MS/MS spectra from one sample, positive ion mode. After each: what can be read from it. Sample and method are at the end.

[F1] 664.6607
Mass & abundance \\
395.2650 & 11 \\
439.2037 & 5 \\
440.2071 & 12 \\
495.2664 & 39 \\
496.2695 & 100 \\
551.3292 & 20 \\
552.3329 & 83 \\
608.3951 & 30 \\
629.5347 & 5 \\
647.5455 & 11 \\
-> Ion formula probably C43H86NO3+. Much of the strong signal is not assigned to this ion. It comes off at 25.6 min.

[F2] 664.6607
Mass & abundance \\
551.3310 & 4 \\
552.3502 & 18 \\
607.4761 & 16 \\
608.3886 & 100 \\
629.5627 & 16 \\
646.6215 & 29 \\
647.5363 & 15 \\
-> Ion formula probably C43H86NO3+. A better scan would help confirm this. Much of the strong signal is not assigned to this ion. It comes off at 25.6 min.

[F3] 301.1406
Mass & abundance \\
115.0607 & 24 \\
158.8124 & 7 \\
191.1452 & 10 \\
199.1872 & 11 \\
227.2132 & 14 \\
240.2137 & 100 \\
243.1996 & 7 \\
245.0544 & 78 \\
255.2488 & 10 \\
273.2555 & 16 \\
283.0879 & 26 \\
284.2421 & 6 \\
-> Ion formula probably C16H22NaO4+. A better scan would help confirm this. Much of the strong signal is not assigned to this ion. It comes off at 25.6 min.

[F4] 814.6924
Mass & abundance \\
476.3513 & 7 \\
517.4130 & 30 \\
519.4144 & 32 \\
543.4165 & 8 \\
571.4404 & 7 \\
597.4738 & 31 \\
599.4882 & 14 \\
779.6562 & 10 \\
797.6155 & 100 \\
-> Mass differences fit H2O + NH3 to 779.6562. The ion is C51H92NO6+. A better scan would help confirm this. Much of the strong signal is not assigned to this ion. It comes off at 25.6 min.

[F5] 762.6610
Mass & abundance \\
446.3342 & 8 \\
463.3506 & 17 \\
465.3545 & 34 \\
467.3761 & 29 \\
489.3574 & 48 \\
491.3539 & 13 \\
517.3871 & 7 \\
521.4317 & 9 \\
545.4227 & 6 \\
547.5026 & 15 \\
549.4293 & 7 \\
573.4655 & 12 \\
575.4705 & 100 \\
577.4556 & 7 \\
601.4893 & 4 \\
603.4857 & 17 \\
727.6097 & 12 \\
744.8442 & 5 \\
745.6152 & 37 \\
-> Ion formula probably C47H88NO6+. It comes off at 25.7 min.

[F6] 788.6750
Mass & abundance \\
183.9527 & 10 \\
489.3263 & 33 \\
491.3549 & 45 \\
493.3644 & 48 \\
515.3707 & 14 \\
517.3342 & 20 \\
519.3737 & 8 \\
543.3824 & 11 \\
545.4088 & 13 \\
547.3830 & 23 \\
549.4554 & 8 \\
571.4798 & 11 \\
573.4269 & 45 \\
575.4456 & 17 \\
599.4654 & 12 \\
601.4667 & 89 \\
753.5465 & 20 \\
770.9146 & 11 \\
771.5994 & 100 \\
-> Ion formula probably C49H90NO6+. Much of the strong signal is not assigned to this ion. It comes off at 25.7 min.

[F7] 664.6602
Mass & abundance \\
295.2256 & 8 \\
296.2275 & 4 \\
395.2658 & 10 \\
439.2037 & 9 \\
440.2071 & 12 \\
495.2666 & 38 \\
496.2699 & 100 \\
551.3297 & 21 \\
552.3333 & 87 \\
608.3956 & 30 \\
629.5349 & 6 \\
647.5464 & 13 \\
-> Ion formula probably C43H86NO3+. Much of the strong signal is not assigned to this ion. It comes off at 25.7 min.

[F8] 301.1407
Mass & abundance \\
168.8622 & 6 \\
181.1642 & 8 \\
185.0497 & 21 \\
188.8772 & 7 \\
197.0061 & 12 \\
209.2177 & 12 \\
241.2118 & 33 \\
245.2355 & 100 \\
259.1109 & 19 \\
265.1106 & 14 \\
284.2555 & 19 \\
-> Ion formula probably C16H22NaO4+. It comes off at 25.8 min.

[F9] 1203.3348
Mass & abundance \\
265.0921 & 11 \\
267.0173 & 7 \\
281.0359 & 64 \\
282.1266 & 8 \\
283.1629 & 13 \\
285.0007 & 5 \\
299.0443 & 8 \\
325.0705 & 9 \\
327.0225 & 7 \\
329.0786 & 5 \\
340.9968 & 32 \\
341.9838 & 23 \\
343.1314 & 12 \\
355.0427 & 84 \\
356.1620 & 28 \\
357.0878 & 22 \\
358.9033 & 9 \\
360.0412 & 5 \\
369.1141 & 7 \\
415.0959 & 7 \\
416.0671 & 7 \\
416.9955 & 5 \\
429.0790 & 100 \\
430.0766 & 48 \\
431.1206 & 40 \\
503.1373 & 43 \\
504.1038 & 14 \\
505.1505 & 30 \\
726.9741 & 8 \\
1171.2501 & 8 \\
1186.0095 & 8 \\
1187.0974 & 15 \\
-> Reads as siloxane background ion. A better scan would help confirm this. Estimated probability 0.93. It comes off at 25.8 min.

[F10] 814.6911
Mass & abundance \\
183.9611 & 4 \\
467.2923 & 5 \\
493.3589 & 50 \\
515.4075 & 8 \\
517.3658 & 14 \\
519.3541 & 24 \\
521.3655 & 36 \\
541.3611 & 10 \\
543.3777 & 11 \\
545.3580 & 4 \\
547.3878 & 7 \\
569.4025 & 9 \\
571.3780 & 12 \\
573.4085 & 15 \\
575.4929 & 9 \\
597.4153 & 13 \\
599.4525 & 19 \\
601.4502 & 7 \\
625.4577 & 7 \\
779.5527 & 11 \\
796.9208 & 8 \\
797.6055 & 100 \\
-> Ion formula probably C51H92NO6+. Much of the strong signal is not assigned to this ion. It comes off at 25.9 min.

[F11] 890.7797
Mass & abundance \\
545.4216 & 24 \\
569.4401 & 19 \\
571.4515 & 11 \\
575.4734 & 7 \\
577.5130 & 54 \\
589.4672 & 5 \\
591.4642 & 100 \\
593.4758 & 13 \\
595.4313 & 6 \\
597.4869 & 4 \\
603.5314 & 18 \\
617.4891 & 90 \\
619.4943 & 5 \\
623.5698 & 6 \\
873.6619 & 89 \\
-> The ion is C55H104NO7+. A better scan would help confirm this. Much of the strong signal is not assigned to this ion. It comes off at 25.9 min.

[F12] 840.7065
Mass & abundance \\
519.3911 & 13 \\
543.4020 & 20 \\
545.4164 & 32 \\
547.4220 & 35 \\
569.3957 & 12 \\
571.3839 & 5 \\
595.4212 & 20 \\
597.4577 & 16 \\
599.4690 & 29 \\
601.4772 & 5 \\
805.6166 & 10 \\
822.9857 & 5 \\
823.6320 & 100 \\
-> Ion formula probably C53H94NO6+. Much of the strong signal is not assigned to this ion. It comes off at 25.9 min.

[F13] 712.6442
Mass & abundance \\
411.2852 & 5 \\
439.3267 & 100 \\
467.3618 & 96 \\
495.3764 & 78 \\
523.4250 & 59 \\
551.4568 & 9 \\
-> The ion is C43H86NO6+. A better scan would help confirm this. Much of the strong signal is not assigned to this ion. It comes off at 25.9 min.

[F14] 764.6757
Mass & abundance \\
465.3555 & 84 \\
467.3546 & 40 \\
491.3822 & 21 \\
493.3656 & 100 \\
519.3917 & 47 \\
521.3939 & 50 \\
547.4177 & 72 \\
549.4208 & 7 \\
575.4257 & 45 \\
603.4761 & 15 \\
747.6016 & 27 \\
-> The ion is C47H90NO6+. A better scan would help confirm this. Much of the strong signal is not assigned to this ion. It comes off at 26.0 min.

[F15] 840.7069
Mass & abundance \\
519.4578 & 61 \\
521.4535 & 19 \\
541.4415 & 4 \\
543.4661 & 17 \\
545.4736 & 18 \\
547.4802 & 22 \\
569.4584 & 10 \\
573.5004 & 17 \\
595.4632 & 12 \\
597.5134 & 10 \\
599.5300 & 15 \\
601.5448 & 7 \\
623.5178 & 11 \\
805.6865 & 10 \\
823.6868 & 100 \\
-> Ion formula probably C53H94NO6+. It comes off at 26.0 min.

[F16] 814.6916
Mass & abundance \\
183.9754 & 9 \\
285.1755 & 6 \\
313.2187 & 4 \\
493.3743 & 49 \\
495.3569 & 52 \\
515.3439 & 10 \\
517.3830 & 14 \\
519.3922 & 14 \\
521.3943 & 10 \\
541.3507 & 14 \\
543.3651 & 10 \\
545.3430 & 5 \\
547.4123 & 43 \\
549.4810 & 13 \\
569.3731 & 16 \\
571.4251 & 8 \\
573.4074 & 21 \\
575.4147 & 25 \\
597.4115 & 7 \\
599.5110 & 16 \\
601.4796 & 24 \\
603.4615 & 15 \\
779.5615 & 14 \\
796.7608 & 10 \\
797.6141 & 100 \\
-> Ion formula probably C51H92NO6+. Much of the strong signal is not assigned to this ion. It comes off at 26.0 min.

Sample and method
MS platform: LTQ Velos ETD
Study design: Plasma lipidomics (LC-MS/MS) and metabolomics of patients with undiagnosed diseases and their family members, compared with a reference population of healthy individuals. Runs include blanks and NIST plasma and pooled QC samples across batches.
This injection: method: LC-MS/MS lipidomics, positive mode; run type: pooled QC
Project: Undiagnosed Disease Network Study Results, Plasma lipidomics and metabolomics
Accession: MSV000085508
